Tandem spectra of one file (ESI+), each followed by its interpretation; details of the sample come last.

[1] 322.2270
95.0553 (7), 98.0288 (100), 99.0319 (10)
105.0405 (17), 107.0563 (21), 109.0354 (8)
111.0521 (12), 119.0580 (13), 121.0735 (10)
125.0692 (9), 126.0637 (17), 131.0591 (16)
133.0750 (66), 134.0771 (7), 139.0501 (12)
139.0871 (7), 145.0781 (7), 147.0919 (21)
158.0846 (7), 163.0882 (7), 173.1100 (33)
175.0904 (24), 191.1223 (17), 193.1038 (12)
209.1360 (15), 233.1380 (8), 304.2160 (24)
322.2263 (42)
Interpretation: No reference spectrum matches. Formula: undetermined. Losses from the precursor: H2O to 304.2160. Elutes at 38 s.

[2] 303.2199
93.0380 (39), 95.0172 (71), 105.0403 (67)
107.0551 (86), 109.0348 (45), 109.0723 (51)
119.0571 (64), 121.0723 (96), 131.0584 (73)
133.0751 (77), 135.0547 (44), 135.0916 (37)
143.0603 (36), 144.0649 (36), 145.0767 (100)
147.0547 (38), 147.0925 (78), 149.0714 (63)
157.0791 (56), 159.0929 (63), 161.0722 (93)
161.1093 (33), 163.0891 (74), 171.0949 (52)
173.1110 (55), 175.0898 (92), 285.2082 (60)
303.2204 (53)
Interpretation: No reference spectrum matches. Formula: undetermined. Losses from the precursor: H2O to 285.2082. Elutes at 49 s.

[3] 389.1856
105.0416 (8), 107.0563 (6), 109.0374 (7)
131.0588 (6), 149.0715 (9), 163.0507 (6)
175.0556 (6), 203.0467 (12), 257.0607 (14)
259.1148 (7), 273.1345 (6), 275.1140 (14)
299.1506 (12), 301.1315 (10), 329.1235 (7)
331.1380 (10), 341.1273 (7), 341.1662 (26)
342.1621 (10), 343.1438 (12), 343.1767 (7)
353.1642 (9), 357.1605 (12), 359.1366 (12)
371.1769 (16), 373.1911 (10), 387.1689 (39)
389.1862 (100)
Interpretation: Tentative composition C24H25N2O3+. A better scan would help confirm this. Elutes at 54 s.

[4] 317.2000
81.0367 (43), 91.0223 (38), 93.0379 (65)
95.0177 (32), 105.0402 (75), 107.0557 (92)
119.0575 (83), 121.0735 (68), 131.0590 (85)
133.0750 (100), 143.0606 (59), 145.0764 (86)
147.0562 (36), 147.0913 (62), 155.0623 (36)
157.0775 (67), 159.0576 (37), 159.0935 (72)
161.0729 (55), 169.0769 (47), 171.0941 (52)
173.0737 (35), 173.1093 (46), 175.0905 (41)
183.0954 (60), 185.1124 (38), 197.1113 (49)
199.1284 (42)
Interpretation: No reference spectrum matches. Formula: undetermined. Small ions: 143.0606 C9H7N2+. Elutes at 56 s.

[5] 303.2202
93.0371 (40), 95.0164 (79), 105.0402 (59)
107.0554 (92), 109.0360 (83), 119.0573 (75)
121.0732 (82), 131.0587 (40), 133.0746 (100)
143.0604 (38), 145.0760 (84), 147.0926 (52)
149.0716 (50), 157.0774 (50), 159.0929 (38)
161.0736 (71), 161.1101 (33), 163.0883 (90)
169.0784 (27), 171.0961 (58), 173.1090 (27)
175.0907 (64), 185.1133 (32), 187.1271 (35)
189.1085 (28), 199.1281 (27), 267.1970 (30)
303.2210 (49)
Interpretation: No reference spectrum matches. Formula: undetermined. Elutes at 48 s.

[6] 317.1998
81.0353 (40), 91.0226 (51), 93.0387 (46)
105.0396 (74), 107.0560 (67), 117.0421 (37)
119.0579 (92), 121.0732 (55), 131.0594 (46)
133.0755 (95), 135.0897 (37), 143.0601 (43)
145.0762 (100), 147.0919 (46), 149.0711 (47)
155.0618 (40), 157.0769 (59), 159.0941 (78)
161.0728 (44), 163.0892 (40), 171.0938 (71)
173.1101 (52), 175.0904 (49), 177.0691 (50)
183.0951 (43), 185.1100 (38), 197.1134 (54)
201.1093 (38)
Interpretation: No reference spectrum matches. Formula: undetermined. Small ions: 143.0601 C9H7N2+, 133.0755 C8H9N2+. Elutes at 39 s.

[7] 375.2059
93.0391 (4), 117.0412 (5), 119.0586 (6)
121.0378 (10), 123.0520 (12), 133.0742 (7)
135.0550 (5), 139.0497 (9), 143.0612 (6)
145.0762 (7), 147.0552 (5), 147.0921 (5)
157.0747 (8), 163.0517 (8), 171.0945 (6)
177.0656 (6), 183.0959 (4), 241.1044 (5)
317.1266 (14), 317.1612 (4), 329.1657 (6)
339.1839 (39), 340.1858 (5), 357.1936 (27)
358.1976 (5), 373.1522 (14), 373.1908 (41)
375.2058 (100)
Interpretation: Tentative composition C24H27N2O2+. A better scan would help confirm this. Elutes at 56 s.

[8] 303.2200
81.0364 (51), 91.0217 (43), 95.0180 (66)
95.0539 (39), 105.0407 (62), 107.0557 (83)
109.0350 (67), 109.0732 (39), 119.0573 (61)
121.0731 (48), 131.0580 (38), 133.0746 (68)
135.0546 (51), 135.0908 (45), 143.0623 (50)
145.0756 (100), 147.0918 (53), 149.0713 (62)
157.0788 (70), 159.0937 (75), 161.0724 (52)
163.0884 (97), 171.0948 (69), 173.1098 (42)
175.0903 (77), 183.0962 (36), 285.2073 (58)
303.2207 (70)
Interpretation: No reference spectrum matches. Formula: undetermined. Elutes at 51 s.

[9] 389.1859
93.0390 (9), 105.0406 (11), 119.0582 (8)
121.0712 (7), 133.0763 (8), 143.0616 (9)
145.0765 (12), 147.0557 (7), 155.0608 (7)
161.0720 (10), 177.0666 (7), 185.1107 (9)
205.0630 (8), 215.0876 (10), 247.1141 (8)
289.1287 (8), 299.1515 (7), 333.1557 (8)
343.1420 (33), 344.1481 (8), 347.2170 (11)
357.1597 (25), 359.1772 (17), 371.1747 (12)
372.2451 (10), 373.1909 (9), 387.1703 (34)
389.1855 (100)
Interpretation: Tentative composition C22H26N2NaO3+. Another ion of the same compound would help confirm this. Elutes at 46 s.

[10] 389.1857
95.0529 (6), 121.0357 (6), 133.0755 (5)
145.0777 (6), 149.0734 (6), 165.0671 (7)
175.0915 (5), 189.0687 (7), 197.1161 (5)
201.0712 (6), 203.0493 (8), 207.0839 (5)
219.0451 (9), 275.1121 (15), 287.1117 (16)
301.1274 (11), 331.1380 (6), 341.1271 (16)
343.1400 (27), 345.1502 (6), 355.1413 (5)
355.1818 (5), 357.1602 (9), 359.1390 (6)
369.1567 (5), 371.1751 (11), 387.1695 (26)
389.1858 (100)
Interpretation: Tentative composition C24H25N2O3+. A better scan would help confirm this. Elutes at 52 s.

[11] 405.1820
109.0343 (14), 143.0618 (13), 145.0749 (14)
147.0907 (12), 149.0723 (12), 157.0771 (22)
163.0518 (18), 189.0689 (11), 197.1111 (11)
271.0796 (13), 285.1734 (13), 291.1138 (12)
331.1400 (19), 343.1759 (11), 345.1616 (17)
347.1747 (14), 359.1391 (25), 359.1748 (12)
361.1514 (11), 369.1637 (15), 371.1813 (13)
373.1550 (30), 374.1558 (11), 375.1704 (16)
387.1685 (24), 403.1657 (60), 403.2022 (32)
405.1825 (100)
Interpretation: Tentative composition C24H25N2O4+. Elutes at 49 s.

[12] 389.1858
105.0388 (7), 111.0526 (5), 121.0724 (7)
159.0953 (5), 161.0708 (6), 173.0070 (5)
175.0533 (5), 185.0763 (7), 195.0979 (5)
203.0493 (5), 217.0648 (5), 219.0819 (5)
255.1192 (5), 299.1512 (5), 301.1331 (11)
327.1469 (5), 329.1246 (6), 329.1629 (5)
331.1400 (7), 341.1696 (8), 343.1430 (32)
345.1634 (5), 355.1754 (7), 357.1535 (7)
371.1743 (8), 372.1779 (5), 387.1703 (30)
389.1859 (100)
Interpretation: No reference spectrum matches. Ranked ion formulas (unconfirmed): C16H29N4O5S+, score 0.09. Losses from the precursor: H2O to 371.1743, C2H6O to 343.1430, C2H4O2 to 329.1629. Elutes at 48 s.

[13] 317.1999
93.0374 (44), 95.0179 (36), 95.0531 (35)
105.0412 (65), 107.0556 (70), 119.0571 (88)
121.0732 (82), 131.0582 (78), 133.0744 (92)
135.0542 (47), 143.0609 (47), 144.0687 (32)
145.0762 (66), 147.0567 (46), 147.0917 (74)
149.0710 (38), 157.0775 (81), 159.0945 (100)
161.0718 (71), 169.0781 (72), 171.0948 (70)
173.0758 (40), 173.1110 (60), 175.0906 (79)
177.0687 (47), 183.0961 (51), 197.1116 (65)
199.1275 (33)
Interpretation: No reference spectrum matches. Formula: undetermined. Small ions: 143.0609 C9H7N2+. Elutes at 45 s.

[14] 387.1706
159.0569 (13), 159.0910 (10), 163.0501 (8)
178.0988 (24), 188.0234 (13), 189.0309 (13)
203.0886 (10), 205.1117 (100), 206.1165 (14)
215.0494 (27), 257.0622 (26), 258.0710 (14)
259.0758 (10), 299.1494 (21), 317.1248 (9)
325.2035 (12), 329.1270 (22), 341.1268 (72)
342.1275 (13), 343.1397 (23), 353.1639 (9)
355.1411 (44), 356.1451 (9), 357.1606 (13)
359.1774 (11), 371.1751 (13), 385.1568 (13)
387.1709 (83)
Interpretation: Likely calcium adduct ion: CaC18H30NO4Na+. (p = 0.61). Elutes at 58 s.

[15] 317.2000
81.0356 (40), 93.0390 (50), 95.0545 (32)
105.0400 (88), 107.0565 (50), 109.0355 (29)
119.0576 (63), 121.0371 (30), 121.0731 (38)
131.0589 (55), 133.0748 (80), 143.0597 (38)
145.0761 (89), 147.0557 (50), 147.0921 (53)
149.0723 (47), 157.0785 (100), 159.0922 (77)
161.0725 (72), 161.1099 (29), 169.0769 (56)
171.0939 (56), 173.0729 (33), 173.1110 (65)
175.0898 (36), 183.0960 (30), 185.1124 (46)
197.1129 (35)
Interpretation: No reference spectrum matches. Formula: undetermined. Elutes at 44 s.

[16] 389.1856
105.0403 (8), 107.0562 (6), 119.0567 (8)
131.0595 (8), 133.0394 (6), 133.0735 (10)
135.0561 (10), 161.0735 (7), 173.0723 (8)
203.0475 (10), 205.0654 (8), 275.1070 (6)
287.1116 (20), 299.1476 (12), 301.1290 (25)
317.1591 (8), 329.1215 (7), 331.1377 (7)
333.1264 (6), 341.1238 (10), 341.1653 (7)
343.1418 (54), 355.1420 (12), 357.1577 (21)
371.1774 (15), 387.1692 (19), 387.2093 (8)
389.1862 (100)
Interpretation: Tentative composition C24H25N2O3+. A better scan would help confirm this. Elutes at 49 s.

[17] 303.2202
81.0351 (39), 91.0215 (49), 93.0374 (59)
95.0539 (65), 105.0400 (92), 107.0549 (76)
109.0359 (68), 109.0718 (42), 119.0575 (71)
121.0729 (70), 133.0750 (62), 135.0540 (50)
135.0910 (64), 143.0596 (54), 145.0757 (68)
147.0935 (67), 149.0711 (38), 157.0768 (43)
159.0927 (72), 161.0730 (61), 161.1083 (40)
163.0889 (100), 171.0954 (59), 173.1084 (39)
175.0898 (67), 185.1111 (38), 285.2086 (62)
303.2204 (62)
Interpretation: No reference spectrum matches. Formula: undetermined. Losses from the precursor: H2O to 285.2086. Elutes at 40 s.

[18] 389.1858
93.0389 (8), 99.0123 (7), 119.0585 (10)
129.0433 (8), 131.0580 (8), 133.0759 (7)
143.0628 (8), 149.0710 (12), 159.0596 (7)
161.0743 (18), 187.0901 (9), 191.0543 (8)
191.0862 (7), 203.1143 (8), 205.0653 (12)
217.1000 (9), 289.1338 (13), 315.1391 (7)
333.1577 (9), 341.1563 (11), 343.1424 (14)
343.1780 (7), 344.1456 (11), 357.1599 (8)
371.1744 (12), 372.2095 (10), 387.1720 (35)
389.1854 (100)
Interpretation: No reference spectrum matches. Formula: undetermined. Losses from the precursor: H2O to 371.1744, CH4O to 357.1599, C2H6O to 343.1424. Small ions: 133.0759 C8H9N2+. Elutes at 37 s.

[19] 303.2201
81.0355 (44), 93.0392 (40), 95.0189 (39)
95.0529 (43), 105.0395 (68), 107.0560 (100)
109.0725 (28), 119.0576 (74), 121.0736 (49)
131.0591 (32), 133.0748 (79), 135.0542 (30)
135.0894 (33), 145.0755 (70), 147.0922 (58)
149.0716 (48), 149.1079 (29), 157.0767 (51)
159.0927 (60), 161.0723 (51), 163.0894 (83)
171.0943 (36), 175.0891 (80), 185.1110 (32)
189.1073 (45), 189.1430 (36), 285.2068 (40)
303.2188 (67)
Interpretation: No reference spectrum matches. Formula: undetermined. Small ions: 149.1079 C9H13N2+. Elutes at 46 s.

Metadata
Source: Sarcophyton glaucum
MS platform: maXis
Study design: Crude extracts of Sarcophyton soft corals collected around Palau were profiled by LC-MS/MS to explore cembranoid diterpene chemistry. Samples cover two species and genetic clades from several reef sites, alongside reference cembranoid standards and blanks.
Sample: latitude and longitude as deposited: 7.31 N, 134.52 E; method: C18 reverse phase, ESI positive, maXis; strain: S. glaucum clade D; setting: KB Channel; material: soft coral crude extract; extract: dichloromethane-methanol (1:1)
Title: Sarcophyton coral samples from Palau
MassIVE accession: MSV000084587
